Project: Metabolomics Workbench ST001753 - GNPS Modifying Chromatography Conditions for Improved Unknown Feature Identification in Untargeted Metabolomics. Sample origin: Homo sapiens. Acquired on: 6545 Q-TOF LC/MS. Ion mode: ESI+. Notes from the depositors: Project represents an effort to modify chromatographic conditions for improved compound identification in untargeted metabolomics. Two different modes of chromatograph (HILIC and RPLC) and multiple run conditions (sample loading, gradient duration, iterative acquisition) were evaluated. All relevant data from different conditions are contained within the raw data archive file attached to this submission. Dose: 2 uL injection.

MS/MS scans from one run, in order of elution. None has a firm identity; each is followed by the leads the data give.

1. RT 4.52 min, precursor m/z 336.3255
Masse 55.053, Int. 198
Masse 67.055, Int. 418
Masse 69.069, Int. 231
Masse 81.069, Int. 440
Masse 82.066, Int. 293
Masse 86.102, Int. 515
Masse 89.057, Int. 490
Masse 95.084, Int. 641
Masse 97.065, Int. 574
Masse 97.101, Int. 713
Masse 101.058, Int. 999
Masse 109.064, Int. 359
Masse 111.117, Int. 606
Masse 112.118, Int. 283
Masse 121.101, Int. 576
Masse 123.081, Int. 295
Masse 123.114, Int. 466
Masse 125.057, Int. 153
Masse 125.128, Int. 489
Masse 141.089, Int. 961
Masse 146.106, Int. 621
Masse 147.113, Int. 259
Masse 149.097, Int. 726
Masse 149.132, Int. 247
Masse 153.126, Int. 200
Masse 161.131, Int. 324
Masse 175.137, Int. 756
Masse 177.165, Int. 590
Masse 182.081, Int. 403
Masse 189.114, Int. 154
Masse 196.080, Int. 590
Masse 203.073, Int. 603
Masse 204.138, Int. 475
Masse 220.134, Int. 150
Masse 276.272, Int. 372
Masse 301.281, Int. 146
Small ions: 123.081 C8H11O+, 121.101 C9H13+, 111.117 C8H15+, 97.101 C7H13+, 97.065 C6H9O+, 69.069 C5H9+, 67.055 C5H7+, 55.053 C4H7+.

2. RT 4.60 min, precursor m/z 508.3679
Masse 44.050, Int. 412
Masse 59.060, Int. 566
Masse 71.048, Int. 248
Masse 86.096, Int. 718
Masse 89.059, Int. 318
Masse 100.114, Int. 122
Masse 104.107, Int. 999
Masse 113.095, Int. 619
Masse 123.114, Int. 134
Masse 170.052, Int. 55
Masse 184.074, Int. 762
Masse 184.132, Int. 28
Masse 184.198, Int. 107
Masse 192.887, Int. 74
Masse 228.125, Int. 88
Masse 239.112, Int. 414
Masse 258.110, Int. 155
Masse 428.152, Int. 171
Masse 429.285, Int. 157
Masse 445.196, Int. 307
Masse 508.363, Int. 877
Small ions: 104.107 C5H14NO+, 89.059 C4H9O2+, 86.096 C5H12N+, 59.060 C2H7N2+, 44.050 C2H6N+.

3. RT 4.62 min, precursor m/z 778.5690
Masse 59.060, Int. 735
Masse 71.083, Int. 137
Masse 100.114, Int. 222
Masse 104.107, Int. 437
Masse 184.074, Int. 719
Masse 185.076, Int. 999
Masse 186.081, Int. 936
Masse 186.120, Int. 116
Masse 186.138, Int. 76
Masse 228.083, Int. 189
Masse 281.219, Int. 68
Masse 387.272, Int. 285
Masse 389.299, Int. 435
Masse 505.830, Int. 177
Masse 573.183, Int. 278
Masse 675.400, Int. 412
Small ions: 104.107 C5H14NO+, 59.060 C2H7N2+.

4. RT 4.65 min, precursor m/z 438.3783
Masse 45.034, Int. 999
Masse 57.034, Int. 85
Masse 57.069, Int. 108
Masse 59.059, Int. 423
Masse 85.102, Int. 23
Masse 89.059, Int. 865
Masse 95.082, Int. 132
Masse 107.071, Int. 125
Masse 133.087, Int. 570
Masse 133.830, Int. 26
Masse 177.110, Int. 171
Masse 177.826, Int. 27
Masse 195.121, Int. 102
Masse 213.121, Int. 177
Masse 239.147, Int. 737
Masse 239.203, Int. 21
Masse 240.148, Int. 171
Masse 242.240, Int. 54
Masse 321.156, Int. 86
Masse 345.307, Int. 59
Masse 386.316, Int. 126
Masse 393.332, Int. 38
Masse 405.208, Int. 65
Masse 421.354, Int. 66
[M+NH4]+ of C23H48O6; a weak lead is 2-[2-[2-[2-(2-tridecoxyethoxy)ethoxy]ethoxy]ethoxy]ethanol, CCCCCCCCCCCCCOCCOCCOCCOCCOCCO or something close to it.
Ranked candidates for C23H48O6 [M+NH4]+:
  2-[2-[2-[2-(2-tridecoxyethoxy)ethoxy]ethoxy]ethoxy]ethanol, CCCCCCCCCCCCCOCCOCCOCCOCCOCCO: 0.18
  CCCCCCCCCCCC(C)OCCOCCOCCOCCOCCO (in silico): 0.05
  none of these: 0.77
Fragment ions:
  421.354 C23H49O6+
  239.147 C10H23O6+
  107.071 C4H11O3+
  57.069 C4H9+
  57.034 C3H5O+
  45.034 C2H5O+

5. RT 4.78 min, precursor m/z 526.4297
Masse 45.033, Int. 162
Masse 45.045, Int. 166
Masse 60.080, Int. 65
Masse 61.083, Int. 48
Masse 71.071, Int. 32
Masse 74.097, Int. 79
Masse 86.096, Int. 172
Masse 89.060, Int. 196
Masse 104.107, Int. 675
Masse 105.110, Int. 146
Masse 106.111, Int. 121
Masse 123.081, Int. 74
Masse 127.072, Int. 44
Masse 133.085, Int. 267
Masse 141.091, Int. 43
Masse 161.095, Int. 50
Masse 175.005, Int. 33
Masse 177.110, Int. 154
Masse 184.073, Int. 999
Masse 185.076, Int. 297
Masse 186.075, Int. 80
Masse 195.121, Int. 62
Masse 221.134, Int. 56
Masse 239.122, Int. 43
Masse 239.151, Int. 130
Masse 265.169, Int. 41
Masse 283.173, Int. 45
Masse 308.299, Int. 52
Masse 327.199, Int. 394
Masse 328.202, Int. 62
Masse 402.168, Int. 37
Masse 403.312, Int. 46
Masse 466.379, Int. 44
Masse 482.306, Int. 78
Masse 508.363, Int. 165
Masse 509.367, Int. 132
Small ions: 123.081 C8H11O+, 104.107 C5H14NO+, 89.060 C4H9O2+, 86.096 C5H12N+, 74.097 C4H12N+, 60.080 C3H10N+, 45.033 C2H5O+.

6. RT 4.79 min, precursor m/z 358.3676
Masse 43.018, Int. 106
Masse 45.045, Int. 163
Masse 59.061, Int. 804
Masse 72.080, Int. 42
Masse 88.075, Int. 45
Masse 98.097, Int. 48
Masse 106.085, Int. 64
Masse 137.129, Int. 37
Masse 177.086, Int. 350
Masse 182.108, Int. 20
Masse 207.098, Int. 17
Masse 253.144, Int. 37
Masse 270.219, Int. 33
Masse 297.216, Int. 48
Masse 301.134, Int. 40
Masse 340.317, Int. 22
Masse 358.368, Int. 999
Small ions: 106.085 C4H12NO2+, 98.097 C6H12N+, 88.075 C4H10NO+, 72.080 C4H10N+, 59.061 C2H7N2+, 43.018 C2H3O+.

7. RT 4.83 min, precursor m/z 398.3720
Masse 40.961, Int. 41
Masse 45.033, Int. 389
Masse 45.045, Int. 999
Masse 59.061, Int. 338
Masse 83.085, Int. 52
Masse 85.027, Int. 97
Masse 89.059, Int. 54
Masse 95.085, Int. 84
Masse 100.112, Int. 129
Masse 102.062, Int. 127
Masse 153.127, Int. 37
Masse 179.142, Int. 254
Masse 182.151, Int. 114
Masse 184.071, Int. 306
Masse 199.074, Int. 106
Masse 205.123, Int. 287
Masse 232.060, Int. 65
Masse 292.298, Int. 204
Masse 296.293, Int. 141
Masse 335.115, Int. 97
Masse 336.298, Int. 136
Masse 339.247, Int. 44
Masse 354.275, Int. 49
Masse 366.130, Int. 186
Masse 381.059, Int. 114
Small ions: 100.112 C6H14N+, 95.085 C7H11+, 89.059 C4H9O2+, 83.085 C6H11+, 59.061 C2H7N2+, 45.033 C2H5O+.

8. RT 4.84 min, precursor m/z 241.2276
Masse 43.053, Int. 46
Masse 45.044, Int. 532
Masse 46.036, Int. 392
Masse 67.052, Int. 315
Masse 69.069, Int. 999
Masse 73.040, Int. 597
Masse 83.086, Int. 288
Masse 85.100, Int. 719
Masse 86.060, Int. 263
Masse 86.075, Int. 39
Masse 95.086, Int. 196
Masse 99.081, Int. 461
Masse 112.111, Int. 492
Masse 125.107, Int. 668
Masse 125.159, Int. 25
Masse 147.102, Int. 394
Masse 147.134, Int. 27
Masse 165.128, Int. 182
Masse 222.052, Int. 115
Tentative formulas, best first: C14H29N2O+ 0.63. Top candidate: [M+H]+ of C14H28N2O. If C14H29N2O+: peaks explained: 125.107 C7H13N2+, 112.111 C7H14N+, 99.081 C6H11O+, 95.086 C7H11+, 86.060 C4H8NO+, 85.100 C6H13+, 83.086 C6H11+, 73.040 C2H5N2O+, 69.069 C5H9+, 43.053 C3H7+.

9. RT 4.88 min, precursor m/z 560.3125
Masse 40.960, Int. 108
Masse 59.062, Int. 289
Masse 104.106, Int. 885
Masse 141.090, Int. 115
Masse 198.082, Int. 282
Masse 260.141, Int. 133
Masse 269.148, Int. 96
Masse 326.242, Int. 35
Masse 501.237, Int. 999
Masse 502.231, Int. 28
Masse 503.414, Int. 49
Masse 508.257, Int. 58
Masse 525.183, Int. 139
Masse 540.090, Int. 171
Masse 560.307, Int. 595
Precursor loses C3H9N to 501.237. Small ions: 104.106 C5H14NO+.

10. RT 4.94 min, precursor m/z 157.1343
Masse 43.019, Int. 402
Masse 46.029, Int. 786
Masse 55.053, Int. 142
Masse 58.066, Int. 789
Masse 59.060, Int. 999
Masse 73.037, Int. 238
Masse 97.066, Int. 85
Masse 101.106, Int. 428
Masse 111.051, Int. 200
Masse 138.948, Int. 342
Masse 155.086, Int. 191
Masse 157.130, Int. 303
Best ion formula, uncertain: C8H17N2O+.
Ranked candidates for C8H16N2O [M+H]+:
  1,3-diethyl-1,3-diazinan-2-one, CCN1CCCN(CC)C1=O: 0.14
  N-methyl-N-pyrrolidin-1-ylpropanamide, CCC(=O)N(C)N1CCCC1: 0.03
  none of these: 0.83
Fragment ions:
  59.060 C2H7N2+
  58.066 C3H8N+
  55.053 C4H7+
  46.029 CH4NO+
  43.019 C2H3O+

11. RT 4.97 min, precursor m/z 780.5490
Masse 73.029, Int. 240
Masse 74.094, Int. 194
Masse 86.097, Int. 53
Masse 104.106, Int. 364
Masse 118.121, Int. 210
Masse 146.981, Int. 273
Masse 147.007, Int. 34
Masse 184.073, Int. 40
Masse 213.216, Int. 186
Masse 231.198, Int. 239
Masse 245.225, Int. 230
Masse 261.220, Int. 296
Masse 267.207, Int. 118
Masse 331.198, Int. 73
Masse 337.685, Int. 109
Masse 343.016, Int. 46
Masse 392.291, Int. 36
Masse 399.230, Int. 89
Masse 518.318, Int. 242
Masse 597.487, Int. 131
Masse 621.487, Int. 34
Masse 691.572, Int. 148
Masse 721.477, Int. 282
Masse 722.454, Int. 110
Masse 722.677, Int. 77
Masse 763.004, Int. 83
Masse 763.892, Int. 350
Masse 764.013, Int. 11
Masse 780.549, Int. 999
A weak lead: PC 34:2, C42H80NO8P, [M+Na]+.
Fragment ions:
  780.549 precursor
  721.477 C39H71NaO8P+
  518.318 C24H50NNaO7P+
  231.198 C16H25N+•
  146.981 C2H5NaO4P+
  104.106 C5H14NO+
  86.097 C5H12N+
  73.029 C3H5O2+

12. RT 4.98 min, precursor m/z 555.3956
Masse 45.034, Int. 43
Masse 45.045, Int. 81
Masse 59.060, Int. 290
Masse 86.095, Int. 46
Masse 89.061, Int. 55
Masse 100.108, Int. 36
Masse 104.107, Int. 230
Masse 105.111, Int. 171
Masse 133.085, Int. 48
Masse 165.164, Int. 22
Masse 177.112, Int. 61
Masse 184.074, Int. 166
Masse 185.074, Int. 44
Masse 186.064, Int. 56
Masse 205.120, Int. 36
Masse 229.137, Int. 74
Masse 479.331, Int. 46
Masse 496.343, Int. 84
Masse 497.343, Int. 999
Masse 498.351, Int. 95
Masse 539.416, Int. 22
Small ions: 104.107 C5H14NO+, 59.060 C2H7N2+.

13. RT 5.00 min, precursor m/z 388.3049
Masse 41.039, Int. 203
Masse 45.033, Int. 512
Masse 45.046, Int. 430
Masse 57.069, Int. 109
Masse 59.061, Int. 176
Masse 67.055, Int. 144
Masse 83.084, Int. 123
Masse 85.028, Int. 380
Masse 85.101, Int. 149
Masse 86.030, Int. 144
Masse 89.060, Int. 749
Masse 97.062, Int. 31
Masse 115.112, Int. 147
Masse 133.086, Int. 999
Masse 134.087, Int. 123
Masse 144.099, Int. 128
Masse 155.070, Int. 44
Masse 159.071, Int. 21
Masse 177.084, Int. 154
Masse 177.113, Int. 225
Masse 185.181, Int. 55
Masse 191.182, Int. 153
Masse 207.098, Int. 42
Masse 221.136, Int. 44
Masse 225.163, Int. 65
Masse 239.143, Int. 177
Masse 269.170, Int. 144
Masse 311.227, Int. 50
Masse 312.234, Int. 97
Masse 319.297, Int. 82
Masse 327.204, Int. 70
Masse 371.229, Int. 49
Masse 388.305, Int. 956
Best ion formula, uncertain: C21H42NO5+.
Fragment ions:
  388.305 precursor
  155.070 C8H11O3+
  115.112 C7H15O+
  85.101 C6H13+
  85.028 C4H5O2+
  67.055 C5H7+
  57.069 C4H9+
  45.033 C2H5O+
  41.039 C3H5+

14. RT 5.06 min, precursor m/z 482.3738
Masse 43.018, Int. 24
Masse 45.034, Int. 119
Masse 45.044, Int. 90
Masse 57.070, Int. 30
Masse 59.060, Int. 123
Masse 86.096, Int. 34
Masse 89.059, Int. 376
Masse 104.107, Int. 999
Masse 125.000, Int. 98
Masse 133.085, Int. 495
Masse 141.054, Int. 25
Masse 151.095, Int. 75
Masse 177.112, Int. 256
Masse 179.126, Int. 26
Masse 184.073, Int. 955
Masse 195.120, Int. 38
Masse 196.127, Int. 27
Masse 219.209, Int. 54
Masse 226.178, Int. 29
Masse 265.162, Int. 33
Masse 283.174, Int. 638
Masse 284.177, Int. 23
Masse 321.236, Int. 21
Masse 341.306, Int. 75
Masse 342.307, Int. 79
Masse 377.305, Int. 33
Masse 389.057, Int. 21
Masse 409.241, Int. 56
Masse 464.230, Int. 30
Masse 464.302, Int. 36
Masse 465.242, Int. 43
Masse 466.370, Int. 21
Small ions: 104.107 C5H14NO+, 89.059 C4H9O2+, 59.060 C2H7N2+, 45.034 C2H5O+.

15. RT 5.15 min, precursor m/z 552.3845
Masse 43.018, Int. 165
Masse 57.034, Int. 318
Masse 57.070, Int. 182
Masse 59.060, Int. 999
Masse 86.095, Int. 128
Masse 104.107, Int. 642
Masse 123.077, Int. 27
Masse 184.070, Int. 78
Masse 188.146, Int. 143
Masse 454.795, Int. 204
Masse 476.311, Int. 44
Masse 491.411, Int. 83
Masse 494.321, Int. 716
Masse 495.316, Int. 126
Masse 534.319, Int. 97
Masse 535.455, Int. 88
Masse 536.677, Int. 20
Small ions: 104.107 C5H14NO+, 59.060 C2H7N2+, 57.070 C4H9+, 57.034 C3H5O+, 43.018 C2H3O+.

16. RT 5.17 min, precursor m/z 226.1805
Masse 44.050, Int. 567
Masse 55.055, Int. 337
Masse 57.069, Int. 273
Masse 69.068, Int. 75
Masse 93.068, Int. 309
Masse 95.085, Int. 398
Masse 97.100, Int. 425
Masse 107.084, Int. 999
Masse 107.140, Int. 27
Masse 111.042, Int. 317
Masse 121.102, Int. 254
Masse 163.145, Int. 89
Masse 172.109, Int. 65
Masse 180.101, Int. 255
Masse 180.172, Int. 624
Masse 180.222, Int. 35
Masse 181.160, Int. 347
Best ion formula, uncertain: C13H24NO2+. This spectrum alone may not be enough to confirm it.
